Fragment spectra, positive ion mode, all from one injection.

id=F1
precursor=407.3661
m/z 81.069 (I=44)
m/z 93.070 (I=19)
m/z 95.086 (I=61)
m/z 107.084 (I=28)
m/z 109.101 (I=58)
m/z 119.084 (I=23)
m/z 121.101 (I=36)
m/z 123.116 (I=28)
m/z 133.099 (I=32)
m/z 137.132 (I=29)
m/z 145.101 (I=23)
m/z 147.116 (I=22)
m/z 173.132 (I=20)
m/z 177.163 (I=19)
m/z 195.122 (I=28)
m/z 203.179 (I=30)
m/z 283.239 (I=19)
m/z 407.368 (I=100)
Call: Composition C30H47+; not identified further. RT = 1581 s

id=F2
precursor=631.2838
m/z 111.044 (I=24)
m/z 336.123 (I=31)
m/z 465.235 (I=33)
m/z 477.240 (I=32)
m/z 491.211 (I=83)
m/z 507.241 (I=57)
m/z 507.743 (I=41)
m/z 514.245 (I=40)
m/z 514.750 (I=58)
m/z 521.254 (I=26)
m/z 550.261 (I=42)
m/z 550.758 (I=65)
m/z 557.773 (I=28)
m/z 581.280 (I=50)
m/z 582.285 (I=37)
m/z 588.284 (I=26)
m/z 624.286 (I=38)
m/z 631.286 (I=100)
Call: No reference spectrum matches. Formula: undetermined. Low-mass fragments fit 111.044 C6H7O2+. RT = 1582 s

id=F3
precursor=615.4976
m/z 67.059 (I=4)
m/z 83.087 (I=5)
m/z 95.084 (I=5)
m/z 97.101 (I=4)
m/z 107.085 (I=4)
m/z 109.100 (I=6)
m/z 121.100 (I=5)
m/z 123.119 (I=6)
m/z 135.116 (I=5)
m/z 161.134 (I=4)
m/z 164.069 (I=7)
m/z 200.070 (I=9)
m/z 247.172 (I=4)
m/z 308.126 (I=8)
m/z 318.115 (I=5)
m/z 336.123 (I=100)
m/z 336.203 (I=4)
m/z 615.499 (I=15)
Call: Composition C39H67O5+; not identified further. A better scan would help confirm this. Some main peaks are unassigned, so the spectrum may be mixed. RT = 1585 s

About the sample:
Instrument: Bruker Daltonics maXis series
Method: concentrated injection, positive mode
Run type: pooled QC
Dataset: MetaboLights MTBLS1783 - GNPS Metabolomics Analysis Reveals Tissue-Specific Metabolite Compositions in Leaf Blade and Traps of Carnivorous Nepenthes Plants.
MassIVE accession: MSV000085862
